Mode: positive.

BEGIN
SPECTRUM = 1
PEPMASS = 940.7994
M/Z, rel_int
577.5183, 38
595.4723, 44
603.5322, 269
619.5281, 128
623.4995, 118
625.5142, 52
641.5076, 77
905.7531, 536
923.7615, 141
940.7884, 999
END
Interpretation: Ion formula probably C59H106NO7+. Eluted at 9.4 min.

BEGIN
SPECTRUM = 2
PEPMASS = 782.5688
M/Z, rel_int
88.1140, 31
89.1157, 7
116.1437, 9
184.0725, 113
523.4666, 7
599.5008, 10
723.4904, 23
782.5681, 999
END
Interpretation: Ion formula probably C44H81NO8P+. Class: Glycerophospholipids. Estimated probability 0.70. Eluted at 9.1 min.
Peak assignments: 116.1437 C7H18N+ | 184.0725 C5H15NO4P+ | 599.5008 C39H67O4+ (loss of C5H14NO4P) | 782.5681 precursor

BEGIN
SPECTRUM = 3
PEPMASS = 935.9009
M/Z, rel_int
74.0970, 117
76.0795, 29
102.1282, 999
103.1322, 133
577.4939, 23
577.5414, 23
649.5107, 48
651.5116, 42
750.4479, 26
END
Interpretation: Small ions: 102.1282 C6H16N+, 74.0970 C4H12N+. Eluted at 10.6 min.

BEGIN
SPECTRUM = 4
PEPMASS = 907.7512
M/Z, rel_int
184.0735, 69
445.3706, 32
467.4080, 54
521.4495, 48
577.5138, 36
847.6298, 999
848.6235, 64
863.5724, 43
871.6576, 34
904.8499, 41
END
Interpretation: Composition C57H99N2O6+; not identified further. This ion alone may not settle the call. Eluted at 9.7 min.

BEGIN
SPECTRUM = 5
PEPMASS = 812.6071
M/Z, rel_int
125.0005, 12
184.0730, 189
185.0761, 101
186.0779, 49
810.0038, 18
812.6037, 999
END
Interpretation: Probably PC 38:4, C46H84NO8P, as [M+H]+. The selected precursor is its M+2 isotope peak. Estimated probability 0.82. Eluted at 7.0 min.

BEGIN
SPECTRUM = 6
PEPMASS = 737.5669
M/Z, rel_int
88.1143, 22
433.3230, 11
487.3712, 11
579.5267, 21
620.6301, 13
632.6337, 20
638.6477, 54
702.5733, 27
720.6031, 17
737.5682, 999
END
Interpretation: Ion formula probably C45H78NaO6+. This ion alone may not settle the call. Eluted at 8.8 min.

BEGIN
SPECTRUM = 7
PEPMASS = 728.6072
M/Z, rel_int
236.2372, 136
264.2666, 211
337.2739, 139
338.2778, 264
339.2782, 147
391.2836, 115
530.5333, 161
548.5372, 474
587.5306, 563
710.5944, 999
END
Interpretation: Ion formula probably C42H82NO8+. Estimated probability 0.68. Eluted at 6.8 min.
Peak assignments: 236.2372 C16H30N+ | 337.2739 C21H37O3+ | 391.2836 C24H39O4+ | 530.5333 C36H68NO+ (loss of C6H14O7) | 548.5372 C36H70NO2+ (loss of C6H12O6) | 710.5944 C42H80NO7+ (loss of H2O)

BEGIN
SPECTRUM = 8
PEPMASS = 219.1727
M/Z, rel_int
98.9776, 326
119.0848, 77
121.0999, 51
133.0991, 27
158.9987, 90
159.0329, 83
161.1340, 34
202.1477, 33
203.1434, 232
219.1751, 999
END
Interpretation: Small ions: 119.0848 C9H11+. Eluted at 5.6 min.

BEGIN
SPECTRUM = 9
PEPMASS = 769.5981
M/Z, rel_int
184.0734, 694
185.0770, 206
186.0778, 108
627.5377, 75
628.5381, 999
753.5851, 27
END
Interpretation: Probably PC O-36:4, C44H82NO7P, as [M+H]+. The selected precursor is its M+1 isotope peak. Estimated probability 0.88. Eluted at 6.7 min.

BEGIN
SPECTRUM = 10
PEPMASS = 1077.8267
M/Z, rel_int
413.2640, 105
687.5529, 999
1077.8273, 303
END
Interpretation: Ion formula probably C56H117O18+. This ion alone may not settle the call. Eluted at 8.8 min.

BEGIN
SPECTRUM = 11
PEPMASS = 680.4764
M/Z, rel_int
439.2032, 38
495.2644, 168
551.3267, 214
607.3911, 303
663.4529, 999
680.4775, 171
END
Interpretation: [M+NH4]+ of C42H63O4P; probably Tris(2,4-di-tert-butylphenyl)phosphate, CC(C)(C)c1ccc(OP(=O)(Oc2ccc(C(C)(C)C)cc2C(C)(C)C)Oc2ccc(C(C)(C)C)cc2C(C)(C)C)c(C(C)(C)C)c1 or a near isomer. Estimated probability 0.78. Eluted at 12.0 min.
Chance of each structure for C42H63O4P [M+NH4]+: Tris(2,4-di-tert-butylphenyl)phosphate, CC(C)(C)c1ccc(OP(=O)(Oc2ccc(C(C)(C)C)cc2C(C)(C)C)Oc2ccc(C(C)(C)C)cc2C(C)(C)C)c(C(C)(C)C)c1: 0.36 | tris(3,5-ditert-butylphenyl) phosphate, CC(C)(C)c1cc(OP(=O)(Oc2cc(C(C)(C)C)cc(C(C)(C)C)c2)Oc2cc(C(C)(C)C)cc(C(C)(C)C)c2)cc(C(C)(C)C)c1: 0.04 | not listed: 0.60
Peak assignments: 495.2644 C30H40O4P+ (loss of C12H27N) | 551.3267 C34H48O4P+ (loss of C8H19N) | 607.3911 C38H56O4P+ (loss of C4H11N) | 663.4529 C42H64O4P+ (loss of NH3) | 680.4775 precursor

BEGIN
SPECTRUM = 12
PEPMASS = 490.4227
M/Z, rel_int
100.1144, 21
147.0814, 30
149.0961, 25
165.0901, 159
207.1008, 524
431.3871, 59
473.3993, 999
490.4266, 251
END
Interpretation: [M+NH4]+ of C31H52O3; probably alpha-TOCHOPHERYL ACETATE, CC(=O)Oc1c(C)c(C)c2c(c1C)CCC(C)(CCCC(C)CCCC(C)CCCC(C)C)O2 or a near isomer. Estimated probability 0.76. Eluted at 7.2 min.
Chance of each structure for C31H52O3 [M+NH4]+: alpha-TOCHOPHERYL ACETATE, CC(=O)Oc1c(C)c(C)c2c(c1C)CCC(C)(CCCC(C)CCCC(C)CCCC(C)C)O2: 0.76 | not listed: 0.24
Peak assignments: 165.0901 C10H13O2+ | 207.1008 C12H15O3+ | 431.3871 C29H51O2+ (loss of C2H5NO) | 473.3993 C31H53O3+ (loss of NH3) | 490.4266 precursor

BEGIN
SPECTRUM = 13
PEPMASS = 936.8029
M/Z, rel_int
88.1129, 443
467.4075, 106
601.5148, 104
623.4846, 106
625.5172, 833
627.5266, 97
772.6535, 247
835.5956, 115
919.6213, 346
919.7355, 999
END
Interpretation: Ion formula probably C60H106NO6+. Eluted at 9.8 min.

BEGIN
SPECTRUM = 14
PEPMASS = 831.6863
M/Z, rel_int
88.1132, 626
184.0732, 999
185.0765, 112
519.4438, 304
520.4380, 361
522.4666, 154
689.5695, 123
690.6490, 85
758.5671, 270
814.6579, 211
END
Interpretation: Precursor loses NH3 to 814.6579. Small ions: 88.1132 C5H14N+. Eluted at 9.1 min.

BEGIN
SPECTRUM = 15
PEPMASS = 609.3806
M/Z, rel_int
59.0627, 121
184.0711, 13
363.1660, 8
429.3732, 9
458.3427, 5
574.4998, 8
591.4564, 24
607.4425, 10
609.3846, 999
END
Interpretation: Ion formula probably C36H54N2O4P+. This ion alone may not settle the call. Eluted at 5.6 min.

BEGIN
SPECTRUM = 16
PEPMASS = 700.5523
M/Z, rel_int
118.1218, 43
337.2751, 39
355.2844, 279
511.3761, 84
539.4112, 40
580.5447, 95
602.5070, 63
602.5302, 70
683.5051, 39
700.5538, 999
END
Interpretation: Ion formula probably C43H74NO6+. Class: Glycerolipids. Estimated probability 0.76. Eluted at 7.8 min.
Peak assignments: 337.2751 C21H37O3+ | 355.2844 C21H39O4+ | 511.3761 C33H51O4+ (loss of C10H23NO2) | 539.4112 C35H55O4+ (loss of C8H19NO2) | 580.5447 C40H70NO+ (loss of C3H4O5) | 602.5070 C42H66O2+• | 602.5302 C42H68NO+ (loss of CH6O5) | 700.5538 precursor

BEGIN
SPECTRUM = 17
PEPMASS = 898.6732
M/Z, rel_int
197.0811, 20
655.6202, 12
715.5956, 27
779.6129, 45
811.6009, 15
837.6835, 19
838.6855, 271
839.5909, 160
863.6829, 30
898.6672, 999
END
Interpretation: Ion C52H94NNaO7P+, likely [M+Na]+ of C52H94NO7P; structure open. Class: Glycerophospholipids. Estimated probability 0.82. Eluted at 8.6 min.
Peak assignments: 197.0811 C10H13O4+ | 839.5909 C49H85NaO7P+ (loss of C3H9N) | 898.6672 precursor

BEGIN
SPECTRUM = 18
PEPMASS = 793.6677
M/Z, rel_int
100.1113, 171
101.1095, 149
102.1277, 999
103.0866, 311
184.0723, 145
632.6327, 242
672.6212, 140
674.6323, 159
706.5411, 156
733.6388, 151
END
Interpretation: Small ions: 103.0866 C4H11N2O+, 102.1277 C6H16N+, 100.1113 C6H14N+. Eluted at 8.9 min.

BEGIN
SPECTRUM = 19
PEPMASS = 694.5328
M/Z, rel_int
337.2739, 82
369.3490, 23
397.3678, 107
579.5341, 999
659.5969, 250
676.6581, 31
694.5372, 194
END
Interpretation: Composition C37H77NO8P+; not identified further. Eluted at 9.0 min.

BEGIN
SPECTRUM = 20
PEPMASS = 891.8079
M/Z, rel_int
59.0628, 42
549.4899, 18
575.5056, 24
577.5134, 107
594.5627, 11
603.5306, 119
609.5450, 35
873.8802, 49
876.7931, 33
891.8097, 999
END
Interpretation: Ion formula probably C55H107N2O6+. This ion alone may not settle the call. Estimated probability 0.56. Eluted at 10.5 min.
Peak assignments: 549.4899 C35H65O4+ | 575.5056 C37H67O4+ | 577.5134 C32H69N2O6+ | 603.5306 C34H71N2O6+ | 609.5450 C38H73O5+ | 876.7931 C54H104N2O6+• | 891.8097 precursor

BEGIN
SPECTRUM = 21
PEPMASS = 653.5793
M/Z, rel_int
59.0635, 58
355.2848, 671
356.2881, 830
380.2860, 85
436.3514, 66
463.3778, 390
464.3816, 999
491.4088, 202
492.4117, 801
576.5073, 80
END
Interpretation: Ion formula probably C39H77N2O5+. This ion alone may not settle the call. Eluted at 8.0 min.

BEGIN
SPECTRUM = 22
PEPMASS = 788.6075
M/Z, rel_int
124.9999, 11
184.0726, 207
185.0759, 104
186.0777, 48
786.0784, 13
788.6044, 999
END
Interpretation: Composition C44H85NO8P+; not identified further. Class: Glycerophospholipids. The selected precursor is its M+2 isotope peak. Estimated probability 0.97. Eluted at 7.1 min.

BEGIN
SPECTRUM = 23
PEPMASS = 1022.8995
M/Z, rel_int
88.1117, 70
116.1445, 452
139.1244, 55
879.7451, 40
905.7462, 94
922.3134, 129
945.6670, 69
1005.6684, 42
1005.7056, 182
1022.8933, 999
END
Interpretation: Ion formula probably C66H118NO6+. The selected precursor is its M+2 isotope peak. Eluted at 10.4 min.

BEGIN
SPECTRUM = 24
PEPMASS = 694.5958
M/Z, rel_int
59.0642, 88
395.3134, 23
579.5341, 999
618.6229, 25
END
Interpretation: Candidate ion formulas, none certain: C42H80NO6+, score 0.64. Top candidate: [M+NH4]+ of C42H76O6. Eluted at 8.7 min.

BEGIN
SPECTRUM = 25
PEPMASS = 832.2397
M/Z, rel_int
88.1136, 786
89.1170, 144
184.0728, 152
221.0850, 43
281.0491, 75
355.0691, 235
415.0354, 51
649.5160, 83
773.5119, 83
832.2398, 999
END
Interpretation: Likely siloxane background ion. A better scan would help confirm this. Estimated probability 0.93. Eluted at 9.0 min.

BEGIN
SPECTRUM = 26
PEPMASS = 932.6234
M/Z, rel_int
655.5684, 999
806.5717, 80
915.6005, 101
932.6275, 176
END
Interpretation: Probably PI 40:4, C49H87O13P, as [M+NH4]+. Estimated probability 0.86. Eluted at 6.2 min.
Peak assignments: 655.5684 C43H75O4+ | 915.6005 C49H88O13P+ (loss of NH3) | 932.6275 precursor

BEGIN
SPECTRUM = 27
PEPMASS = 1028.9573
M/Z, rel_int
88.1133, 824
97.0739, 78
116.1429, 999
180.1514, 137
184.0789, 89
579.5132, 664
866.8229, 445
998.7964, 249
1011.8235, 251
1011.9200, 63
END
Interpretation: Ion formula probably C66H126NO6+. Eluted at 10.9 min.

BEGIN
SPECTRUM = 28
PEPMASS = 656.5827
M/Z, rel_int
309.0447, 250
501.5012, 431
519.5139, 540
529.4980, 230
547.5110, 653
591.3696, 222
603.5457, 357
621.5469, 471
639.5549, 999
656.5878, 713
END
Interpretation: Precursor loses NH3 to 639.5549, H2O + NH3 to 621.5469. Eluted at 5.8 min.

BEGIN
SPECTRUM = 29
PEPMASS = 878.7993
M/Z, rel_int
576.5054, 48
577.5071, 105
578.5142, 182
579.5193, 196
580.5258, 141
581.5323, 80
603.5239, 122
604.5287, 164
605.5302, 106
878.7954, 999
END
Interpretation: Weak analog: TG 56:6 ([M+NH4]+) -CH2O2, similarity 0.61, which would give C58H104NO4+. Eluted at 10.4 min.

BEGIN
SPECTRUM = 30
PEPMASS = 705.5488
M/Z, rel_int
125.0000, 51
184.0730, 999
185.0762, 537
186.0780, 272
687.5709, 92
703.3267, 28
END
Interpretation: A weak lead: SM 33:1;O3, C38H77N2O7P, [M+H]+. Estimated probability 0.59. Eluted at 6.0 min.
Peak assignments: 125.0000 C2H6O4P+ | 184.0730 C5H15NO4P+

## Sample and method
Source: Homo sapiens
Sample metadata: clinical group: control (non-SIDS death); method: positive mode; material: postmortem serum
Dataset: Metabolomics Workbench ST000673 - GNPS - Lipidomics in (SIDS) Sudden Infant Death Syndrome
